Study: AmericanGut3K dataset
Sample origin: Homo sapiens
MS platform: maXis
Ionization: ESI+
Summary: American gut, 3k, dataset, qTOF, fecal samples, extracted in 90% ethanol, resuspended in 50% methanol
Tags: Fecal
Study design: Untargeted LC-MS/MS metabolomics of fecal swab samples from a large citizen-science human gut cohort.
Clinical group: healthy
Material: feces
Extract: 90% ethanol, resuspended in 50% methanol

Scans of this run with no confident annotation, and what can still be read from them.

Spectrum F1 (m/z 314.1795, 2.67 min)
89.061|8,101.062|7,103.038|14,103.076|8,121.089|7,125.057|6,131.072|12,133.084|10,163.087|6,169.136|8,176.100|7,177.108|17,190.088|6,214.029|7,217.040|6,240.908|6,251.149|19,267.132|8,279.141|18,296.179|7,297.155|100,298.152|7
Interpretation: Neutral losses: H2O + NH3 to 279.141. By mass alone: 103.038 C4H7O3+.

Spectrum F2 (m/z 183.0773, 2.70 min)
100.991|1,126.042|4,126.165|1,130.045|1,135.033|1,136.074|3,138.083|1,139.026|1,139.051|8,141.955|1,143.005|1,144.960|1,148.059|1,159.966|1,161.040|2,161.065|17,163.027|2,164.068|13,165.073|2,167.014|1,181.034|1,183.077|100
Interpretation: Tentative composition C11H12NaO+. This ion alone may not settle the call.

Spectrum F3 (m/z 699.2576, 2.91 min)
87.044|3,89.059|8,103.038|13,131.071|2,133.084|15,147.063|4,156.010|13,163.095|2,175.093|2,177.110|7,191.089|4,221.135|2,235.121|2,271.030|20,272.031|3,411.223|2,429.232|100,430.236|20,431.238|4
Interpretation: By mass alone: 103.038 C4H7O3+, 89.059 C4H9O2+.

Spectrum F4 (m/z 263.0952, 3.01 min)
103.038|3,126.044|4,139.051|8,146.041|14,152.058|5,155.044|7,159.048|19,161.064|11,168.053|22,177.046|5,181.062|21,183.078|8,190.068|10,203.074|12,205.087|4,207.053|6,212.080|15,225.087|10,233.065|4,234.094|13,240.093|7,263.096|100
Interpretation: Neutral losses: C2H4O2 to 203.074. By mass alone: 103.038 C4H7O3+.

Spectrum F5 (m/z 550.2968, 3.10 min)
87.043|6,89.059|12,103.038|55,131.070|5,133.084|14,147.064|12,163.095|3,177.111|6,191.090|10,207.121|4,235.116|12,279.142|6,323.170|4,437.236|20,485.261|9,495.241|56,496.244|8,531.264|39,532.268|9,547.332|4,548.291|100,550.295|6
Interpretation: By mass alone: 103.038 C4H7O3+, 89.059 C4H9O2+, 87.043 C4H7O2+.

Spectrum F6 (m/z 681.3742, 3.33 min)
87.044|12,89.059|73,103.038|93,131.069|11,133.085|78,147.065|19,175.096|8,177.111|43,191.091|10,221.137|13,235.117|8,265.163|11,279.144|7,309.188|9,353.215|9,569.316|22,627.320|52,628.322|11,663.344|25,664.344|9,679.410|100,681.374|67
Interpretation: By mass alone: 131.069 C6H11O3+, 103.038 C4H7O3+, 89.059 C4H9O2+, 87.044 C4H7O2+.

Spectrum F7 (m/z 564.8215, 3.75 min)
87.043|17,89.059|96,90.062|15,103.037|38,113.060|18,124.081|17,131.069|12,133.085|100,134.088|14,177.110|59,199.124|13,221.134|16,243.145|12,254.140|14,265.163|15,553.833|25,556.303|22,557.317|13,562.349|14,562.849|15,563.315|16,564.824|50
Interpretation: By mass alone: 133.085 C6H13O3+, 131.069 C6H11O3+, 89.059 C4H9O2+, 87.043 C4H7O2+.

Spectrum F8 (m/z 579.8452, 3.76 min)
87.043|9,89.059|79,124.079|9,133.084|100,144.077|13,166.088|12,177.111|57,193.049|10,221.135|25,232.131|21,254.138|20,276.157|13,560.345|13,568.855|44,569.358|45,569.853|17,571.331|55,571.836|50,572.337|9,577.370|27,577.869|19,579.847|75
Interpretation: By mass alone: 89.059 C4H9O2+, 87.043 C4H7O2+.

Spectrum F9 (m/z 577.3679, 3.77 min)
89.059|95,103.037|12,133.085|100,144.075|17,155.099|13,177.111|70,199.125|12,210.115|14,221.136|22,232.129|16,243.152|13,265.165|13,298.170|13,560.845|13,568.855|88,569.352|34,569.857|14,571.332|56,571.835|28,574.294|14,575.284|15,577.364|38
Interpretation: By mass alone: 144.075 C5H10N3O2+, 133.085 C6H13O3+, 89.059 C4H9O2+.

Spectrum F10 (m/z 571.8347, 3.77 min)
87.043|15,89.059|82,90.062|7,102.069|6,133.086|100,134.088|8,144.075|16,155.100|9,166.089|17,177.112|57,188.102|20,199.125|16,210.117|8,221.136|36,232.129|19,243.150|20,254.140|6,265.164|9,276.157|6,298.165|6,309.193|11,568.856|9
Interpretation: By mass alone: 144.075 C5H10N3O2+, 133.086 C6H13O3+, 89.059 C4H9O2+, 87.043 C4H7O2+.

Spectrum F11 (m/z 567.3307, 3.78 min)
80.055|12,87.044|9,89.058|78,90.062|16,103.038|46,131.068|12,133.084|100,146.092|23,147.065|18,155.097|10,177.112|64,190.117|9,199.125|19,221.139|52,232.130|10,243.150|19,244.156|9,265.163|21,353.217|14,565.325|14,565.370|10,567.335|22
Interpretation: By mass alone: 103.038 C4H7O3+, 87.044 C4H7O2+.

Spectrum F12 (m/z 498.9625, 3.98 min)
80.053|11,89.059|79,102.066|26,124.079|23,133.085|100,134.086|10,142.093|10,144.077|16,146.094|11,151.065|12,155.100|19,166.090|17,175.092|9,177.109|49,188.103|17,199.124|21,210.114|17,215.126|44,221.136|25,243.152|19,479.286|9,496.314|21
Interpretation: By mass alone: 133.085 C6H13O3+, 89.059 C4H9O2+.

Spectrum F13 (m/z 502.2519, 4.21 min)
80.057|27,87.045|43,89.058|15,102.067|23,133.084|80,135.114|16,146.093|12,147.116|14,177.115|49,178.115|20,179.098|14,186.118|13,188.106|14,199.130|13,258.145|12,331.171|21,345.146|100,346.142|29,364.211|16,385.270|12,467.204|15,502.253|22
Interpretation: By mass alone: 147.116 C11H15+, 89.058 C4H9O2+.

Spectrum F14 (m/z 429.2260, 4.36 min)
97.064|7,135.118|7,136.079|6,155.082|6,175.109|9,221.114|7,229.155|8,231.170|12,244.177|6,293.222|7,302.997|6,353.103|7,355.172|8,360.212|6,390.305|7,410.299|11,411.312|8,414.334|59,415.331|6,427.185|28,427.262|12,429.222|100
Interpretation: No annotation.

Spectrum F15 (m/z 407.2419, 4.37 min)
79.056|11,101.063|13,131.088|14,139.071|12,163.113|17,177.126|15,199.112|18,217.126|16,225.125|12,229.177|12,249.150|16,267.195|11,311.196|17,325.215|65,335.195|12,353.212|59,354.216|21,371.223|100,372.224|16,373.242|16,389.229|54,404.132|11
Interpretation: C23H35O6+; most likely C23H34O6 as [M+H]+. No structure assigned.

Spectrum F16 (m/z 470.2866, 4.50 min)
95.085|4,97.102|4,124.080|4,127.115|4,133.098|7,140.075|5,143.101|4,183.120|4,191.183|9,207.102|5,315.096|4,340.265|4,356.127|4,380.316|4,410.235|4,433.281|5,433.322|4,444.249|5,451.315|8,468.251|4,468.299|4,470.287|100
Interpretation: Tentative composition C26H41NNaO5+. This scan alone may not settle the call.

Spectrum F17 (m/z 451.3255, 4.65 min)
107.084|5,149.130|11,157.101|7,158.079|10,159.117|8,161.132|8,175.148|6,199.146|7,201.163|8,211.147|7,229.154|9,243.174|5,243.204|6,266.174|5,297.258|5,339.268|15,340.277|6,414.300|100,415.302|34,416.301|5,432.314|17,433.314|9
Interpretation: Tentative composition C26H44NO5+. The selected precursor is its M+1 isotope peak.

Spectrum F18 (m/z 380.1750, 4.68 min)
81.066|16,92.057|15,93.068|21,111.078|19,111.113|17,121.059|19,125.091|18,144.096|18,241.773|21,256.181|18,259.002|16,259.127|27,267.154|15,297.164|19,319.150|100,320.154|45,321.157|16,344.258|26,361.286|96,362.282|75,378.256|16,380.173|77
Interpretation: Tentative composition C18H28NaO7+. The selected precursor is its M+1 isotope peak.

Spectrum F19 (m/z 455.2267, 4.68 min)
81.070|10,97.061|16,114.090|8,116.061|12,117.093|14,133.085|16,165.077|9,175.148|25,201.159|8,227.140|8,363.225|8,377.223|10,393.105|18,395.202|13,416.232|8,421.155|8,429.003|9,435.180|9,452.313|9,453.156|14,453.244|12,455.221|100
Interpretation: Neutral losses: C2H4O2 to 395.202. By mass alone: 133.085 C6H13O3+.

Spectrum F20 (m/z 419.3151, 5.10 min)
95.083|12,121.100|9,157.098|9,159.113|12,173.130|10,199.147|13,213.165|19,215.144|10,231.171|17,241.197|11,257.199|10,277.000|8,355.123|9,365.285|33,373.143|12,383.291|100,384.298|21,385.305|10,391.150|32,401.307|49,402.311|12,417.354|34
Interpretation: C26H43O4+; most likely C26H42O4 as [M+H]+. No structure assigned.

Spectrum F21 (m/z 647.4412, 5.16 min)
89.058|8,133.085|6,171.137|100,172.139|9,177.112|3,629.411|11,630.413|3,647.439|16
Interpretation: By mass alone: 171.137 C10H19O2+, 89.058 C4H9O2+.

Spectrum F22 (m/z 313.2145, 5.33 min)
85.100|11 "C6H13+",91.053|25 "C7H7+",92.057|7,105.066|8,121.064|100 "C8H9O+",135.078|10,135.115|11 "C10H15+",137.061|12,137.097|9,147.079|16 "C10H11O+",151.021|6,161.095|26 "C11H13O+",163.075|8 "C10H11O2+",163.117|7,173.093|11,175.151|10,179.142|25 "C12H19O+",191.150|10,295.173|8,295.203|34 "C21H27O+ (H2O lost)",311.213|9,313.215|99
Interpretation: C21H29O2+; most likely C21H28O2 as [M+H]+. No structure assigned. (p = 0.85).
Chance of each structure for C21H28O2 [M+H]+: Delta(1)-progesterone, CC(=O)C1CCC2C3CCC4=CC(=O)C=CC4(C)C3CCC12C 0.48; CCCC12CCC3C(CCC4=CC(=O)C=CC43C)C1CCC2=O 0.05; 18-hydroxypregna-1,4,20-trien-3-one, C=CC1CCC2C3CCC4=CC(=O)C=CC4(C)C3CCC12CO 0.05; other 0.42
